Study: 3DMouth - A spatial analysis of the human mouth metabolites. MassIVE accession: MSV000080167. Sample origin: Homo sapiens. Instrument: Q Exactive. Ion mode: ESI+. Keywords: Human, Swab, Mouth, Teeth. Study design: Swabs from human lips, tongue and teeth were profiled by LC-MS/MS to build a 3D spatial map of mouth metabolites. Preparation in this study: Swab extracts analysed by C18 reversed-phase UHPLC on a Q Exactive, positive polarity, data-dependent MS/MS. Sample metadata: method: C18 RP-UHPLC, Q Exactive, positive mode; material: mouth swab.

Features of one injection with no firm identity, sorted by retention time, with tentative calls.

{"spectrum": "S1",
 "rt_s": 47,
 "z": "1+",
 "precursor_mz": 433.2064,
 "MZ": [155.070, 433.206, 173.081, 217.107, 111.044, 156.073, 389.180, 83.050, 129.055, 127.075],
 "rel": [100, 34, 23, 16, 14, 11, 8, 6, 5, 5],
 "label": ["", "C20H33O10+ precursor", "C8H13O4+", "C10H17O5+", "C6H7O2+", "", "C18H29O9+ (loss of C2H4O)", "C5H7O+", "C6H9O3+", "C7H11O2+"]}
Interpretation: Tentatively 1,4,7,14,17,20-hexaoxacyclohexacosane-8,13,21,26-tetrone, O=C1CCCCC(=O)OCCOCCOC(=O)CCCCC(=O)OCCOCCO1 (C20H32O10, [M+H]+). Class: Carboxylic acids and derivatives.
Structure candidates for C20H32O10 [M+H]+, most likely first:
- 1,4,7,14,17,20-hexaoxacyclohexacosane-8,13,21,26-tetrone, O=C1CCCCC(=O)OCCOCCOC(=O)CCCCC(=O)OCCOCCO1, p=0.67
- other, p=0.33

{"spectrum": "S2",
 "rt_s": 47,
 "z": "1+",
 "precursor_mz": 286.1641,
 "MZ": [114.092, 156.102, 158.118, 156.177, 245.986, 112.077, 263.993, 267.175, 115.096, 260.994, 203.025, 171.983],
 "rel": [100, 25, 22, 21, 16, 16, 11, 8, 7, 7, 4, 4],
 "label": ["C6H12NO+", "C8H14NO2+", "C8H16NO2+", "C10H22N+", "", "C6H10NO+", "", "", "", "", "", ""]}
Interpretation: Best ion formula, uncertain: C14H24NO5+. This ion alone may not settle the call.

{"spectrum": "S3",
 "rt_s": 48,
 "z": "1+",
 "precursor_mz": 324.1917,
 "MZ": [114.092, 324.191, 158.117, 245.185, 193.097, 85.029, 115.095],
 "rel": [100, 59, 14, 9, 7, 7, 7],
 "label": ["C6H12NO+", "C16H26N3O4+ precursor", "C8H16NO2+", "", "C10H13N2O2+", "C4H5O2+", ""]}
Interpretation: C16H26N3O4+; most likely C16H25N3O4 as [M+H]+. No structure assigned.

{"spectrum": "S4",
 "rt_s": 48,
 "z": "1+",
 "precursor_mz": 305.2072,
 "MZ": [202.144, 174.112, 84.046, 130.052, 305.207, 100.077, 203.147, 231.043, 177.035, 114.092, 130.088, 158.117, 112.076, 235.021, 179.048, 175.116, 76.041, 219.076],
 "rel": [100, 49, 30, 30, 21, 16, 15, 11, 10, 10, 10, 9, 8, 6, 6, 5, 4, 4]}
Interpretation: Tentative formulas, best first: C14H29N2O5+ (67% of fragment height). Fragments with one fitting formula: 130.088 C6H12NO2+, 100.077 C5H10NO+, 84.046 C4H6NO+. Commonly read as 84.046 (glutamate or glutamine fragment), though other structures fit.

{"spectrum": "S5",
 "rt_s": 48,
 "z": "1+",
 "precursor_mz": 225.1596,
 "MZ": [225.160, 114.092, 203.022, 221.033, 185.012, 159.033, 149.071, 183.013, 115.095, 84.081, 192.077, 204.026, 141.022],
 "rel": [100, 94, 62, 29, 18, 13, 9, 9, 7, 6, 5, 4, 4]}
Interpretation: C12H21N2O2+; most likely C12H20N2O2 as [M+H]+. No structure assigned.

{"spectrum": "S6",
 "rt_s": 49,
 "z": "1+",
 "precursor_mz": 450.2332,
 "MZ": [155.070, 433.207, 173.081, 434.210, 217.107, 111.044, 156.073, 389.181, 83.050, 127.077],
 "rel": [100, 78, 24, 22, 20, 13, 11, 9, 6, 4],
 "label": ["", "C20H33O10+ (loss of NH3)", "C8H13O4+", "", "C10H17O5+", "C6H7O2+", "", "C18H29O9+ (loss of C2H7NO)", "C5H7O+", "C7H11O2+"]}
Interpretation: Likely 1,4,7,14,17,20-hexaoxacyclohexacosane-8,13,21,26-tetrone, O=C1CCCCC(=O)OCCOCCOC(=O)CCCCC(=O)OCCOCCO1 (C20H32O10, [M+NH4]+). Class: Carboxylic acids and derivatives.
Structure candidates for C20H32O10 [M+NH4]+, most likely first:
- 1,4,7,14,17,20-hexaoxacyclohexacosane-8,13,21,26-tetrone, O=C1CCCCC(=O)OCCOCCOC(=O)CCCCC(=O)OCCOCCO1, p=0.74
- other, p=0.26

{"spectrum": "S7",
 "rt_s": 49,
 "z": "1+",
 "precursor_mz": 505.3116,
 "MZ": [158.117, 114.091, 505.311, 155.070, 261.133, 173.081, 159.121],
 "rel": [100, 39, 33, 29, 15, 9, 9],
 "label": ["C8H16NO2+", "C6H12NO+", "C24H45N2O9+ precursor", "", "C12H21O6+", "C8H13O4+", ""]}
Interpretation: Best ion formula, uncertain: C24H45N2O9+.

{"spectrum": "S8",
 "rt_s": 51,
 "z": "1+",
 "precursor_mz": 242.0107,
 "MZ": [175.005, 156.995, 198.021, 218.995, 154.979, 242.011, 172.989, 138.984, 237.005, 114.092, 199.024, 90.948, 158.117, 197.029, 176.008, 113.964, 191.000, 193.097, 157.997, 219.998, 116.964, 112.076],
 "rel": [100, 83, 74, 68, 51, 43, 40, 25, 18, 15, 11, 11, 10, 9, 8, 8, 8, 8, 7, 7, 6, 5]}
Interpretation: Probably not a sample metabolite as such: iron adduct ion, FeC8H12NO4+.

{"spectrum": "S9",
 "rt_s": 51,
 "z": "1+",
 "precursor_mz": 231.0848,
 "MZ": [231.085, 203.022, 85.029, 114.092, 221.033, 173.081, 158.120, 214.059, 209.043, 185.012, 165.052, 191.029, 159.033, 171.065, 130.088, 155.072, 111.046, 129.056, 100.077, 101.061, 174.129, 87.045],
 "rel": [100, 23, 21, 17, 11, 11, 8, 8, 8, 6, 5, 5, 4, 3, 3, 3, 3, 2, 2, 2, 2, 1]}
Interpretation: Best ion formula, uncertain: C9H12N4NaO2+. A better scan would help confirm this.

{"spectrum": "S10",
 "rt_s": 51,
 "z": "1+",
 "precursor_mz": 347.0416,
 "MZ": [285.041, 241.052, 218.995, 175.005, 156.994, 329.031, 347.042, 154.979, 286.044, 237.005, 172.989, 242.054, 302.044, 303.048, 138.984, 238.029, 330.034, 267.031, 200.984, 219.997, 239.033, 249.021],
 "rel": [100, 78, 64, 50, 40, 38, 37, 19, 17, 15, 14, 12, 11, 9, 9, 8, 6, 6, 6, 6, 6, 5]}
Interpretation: Reads as metal adduct ion.

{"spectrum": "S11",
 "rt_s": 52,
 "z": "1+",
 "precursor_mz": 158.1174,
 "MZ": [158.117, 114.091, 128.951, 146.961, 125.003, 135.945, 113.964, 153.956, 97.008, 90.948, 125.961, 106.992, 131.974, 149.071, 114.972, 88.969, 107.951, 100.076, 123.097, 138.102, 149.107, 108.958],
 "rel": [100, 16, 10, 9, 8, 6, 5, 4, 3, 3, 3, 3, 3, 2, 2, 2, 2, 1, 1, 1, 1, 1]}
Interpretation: Best ion formula, uncertain: C8H16NO2+. A better scan would help confirm this.

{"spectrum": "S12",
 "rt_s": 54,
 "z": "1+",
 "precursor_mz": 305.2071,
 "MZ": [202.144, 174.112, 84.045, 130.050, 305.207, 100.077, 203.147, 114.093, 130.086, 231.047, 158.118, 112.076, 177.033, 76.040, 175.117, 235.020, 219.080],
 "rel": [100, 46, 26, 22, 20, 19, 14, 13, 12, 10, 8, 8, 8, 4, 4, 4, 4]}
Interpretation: Tentative formulas, best first: C14H29N2O5+ (66% of fragment height). The first would be C14H28N2O5 as [M+H]+. Assuming C14H29N2O5+: assigned ions: 202.144 C10H20NO3+, 174.112 C8H16NO3+, 158.118 C8H16NO2+, 130.086 C6H12NO2+, 130.050 C5H8NO3+, 114.093 C6H12NO+, 112.076 C6H10NO+, 100.077 C5H10NO+, 84.045 C4H6NO+, 76.040 C2H6NO2+.

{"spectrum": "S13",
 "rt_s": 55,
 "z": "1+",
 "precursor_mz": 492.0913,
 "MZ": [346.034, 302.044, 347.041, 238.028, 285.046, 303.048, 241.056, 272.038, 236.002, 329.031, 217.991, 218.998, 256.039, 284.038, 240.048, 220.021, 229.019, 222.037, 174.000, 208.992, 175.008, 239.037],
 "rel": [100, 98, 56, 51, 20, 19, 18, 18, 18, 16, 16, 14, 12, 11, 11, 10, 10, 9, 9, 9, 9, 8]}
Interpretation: Probably not a sample metabolite as such: iron adduct ion, FeC18H28O12+.

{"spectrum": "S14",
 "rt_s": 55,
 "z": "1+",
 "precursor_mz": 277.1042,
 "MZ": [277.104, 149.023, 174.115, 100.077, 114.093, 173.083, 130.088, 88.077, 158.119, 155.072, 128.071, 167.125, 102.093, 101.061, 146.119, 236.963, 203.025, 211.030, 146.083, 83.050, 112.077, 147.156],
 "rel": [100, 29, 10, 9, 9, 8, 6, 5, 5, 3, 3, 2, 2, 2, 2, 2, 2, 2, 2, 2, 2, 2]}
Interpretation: Best ion formula, uncertain: C10H22KO6+. This ion alone may not settle the call.

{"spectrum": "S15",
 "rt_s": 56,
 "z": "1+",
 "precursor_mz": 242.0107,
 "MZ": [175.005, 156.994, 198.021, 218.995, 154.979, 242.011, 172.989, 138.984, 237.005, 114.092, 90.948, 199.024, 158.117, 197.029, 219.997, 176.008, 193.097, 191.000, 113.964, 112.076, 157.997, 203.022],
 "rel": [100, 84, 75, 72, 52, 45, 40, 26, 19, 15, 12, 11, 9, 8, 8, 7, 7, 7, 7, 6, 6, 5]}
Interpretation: Probably not a sample metabolite as such: iron adduct ion, FeC8H12NO4+.

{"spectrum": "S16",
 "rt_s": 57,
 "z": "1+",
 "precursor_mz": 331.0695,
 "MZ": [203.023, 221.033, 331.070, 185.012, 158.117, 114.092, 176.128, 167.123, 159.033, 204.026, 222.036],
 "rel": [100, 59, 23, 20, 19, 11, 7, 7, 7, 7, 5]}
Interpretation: Tentative formulas, best first: C13H16ClN2O6+ (80% of fragment height). Mass differences fit C6H10O4 to 185.012.

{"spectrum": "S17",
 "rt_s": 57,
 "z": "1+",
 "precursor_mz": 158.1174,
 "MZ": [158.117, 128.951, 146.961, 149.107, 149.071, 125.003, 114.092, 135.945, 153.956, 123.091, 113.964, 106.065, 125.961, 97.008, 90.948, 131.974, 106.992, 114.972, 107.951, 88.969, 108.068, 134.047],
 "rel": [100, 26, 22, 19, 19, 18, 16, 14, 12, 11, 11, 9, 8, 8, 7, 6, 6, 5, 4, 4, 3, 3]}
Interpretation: Best ion formula, uncertain: C8H16NO2+. A better scan would help confirm this. Much of the strong signal is not assigned to this ion.

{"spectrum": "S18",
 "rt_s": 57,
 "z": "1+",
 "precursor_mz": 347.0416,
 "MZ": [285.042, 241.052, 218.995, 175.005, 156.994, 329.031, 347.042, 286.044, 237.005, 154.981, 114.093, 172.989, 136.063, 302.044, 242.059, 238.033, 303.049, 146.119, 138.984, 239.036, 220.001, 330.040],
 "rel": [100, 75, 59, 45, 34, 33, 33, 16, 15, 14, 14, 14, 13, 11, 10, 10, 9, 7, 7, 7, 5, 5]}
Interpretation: Reads as metal adduct ion.

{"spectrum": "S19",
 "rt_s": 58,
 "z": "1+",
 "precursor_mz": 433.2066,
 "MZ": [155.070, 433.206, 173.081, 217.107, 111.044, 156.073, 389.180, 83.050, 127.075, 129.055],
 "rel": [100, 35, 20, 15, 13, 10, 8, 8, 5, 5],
 "label": ["", "C20H33O10+ precursor", "C8H13O4+", "C10H17O5+", "C6H7O2+", "", "C18H29O9+ (loss of C2H4O)", "C5H7O+", "C7H11O2+", "C6H9O3+"]}
Interpretation: Tentatively 1,4,7,14,17,20-hexaoxacyclohexacosane-8,13,21,26-tetrone, O=C1CCCCC(=O)OCCOCCOC(=O)CCCCC(=O)OCCOCCO1 (C20H32O10, [M+H]+). Class: Carboxylic acids and derivatives.
Structure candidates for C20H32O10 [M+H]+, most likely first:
- 1,4,7,14,17,20-hexaoxacyclohexacosane-8,13,21,26-tetrone, O=C1CCCCC(=O)OCCOCCOC(=O)CCCCC(=O)OCCOCCO1, p=0.67
- other, p=0.33

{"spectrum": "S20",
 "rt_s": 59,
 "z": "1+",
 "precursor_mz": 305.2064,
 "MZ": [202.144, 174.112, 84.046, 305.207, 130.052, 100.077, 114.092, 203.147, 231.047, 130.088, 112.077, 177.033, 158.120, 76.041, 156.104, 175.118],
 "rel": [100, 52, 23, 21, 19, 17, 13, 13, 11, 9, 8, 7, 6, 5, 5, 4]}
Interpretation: Tentative formulas, best first: C14H29N2O5+ (68% of fragment height). The first would be C14H28N2O5 as [M+H]+. Assuming C14H29N2O5+: assigned ions: 202.144 C10H20NO3+, 174.112 C8H16NO3+, 130.088 C6H12NO2+, 130.052 C5H8NO3+, 114.092 C6H12NO+, 112.077 C6H10NO+, 100.077 C5H10NO+, 84.046 C4H6NO+, 76.041 C2H6NO2+.

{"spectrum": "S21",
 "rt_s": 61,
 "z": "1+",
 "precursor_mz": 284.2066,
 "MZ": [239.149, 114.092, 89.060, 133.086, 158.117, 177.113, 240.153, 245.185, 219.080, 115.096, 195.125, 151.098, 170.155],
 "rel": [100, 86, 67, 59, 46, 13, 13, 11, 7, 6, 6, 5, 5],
 "label": ["C10H23O6+ (loss of C2H7N)", "", "C4H9O2+", "C6H13O3+", "", "", "", "", "", "", "", "C6H15O4+", "C10H20NO+"]}
Interpretation: Best ion formula, uncertain: C12H30NO6+. Class: Organooxygen compounds. A better scan would help confirm this.

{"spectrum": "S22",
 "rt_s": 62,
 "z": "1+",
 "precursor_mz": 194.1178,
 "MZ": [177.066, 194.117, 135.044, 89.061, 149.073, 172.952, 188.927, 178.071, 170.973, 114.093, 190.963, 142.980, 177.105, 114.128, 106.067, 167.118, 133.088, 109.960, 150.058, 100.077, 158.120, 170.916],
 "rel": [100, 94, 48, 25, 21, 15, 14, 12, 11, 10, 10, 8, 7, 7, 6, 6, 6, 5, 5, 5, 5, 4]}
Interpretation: The ion is C11H16NO2+.
